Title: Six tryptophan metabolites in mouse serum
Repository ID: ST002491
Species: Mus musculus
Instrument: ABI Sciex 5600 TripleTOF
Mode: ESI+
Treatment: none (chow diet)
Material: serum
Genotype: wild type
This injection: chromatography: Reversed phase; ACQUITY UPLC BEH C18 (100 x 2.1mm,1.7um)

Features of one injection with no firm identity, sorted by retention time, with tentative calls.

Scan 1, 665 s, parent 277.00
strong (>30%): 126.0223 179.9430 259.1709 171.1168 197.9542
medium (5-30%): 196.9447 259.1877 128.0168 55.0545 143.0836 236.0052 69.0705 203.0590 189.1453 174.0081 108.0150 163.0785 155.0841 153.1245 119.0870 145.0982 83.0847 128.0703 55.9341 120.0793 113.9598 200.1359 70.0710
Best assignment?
Likely inorganic or metal-containing ion. A better scan would help confirm this. Estimated probability 0.78.

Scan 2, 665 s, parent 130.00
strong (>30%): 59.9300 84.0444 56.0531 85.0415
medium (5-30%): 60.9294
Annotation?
Likely inorganic or metal-containing ion. A better scan would help confirm this. Estimated probability 0.78.

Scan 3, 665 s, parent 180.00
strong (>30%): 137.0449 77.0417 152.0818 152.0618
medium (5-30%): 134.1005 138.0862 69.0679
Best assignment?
Likely inorganic or metal-containing ion. A better scan would help confirm this. Estimated probability 0.78.

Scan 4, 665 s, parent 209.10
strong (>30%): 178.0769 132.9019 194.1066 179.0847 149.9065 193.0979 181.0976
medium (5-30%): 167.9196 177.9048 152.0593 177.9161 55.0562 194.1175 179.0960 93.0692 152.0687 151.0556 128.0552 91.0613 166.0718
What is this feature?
Likely inorganic or metal-containing ion. A better scan would help confirm this. Estimated probability 0.78.

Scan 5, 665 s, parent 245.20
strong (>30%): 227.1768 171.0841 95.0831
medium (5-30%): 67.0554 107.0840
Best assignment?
Likely inorganic or metal-containing ion. A better scan would help confirm this. Estimated probability 0.78.

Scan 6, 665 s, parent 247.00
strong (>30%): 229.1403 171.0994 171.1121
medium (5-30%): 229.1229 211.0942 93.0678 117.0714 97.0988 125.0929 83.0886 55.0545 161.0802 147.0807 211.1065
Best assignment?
Likely inorganic or metal-containing ion. A better scan would help confirm this. Estimated probability 0.78.

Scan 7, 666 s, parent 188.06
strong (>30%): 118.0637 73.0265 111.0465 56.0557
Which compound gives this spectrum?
Likely inorganic or metal-containing ion. A better scan would help confirm this. Estimated probability 0.78.

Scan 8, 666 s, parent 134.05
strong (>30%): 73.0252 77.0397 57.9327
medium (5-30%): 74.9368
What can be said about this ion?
Likely inorganic or metal-containing ion. A better scan would help confirm this. Estimated probability 0.78.
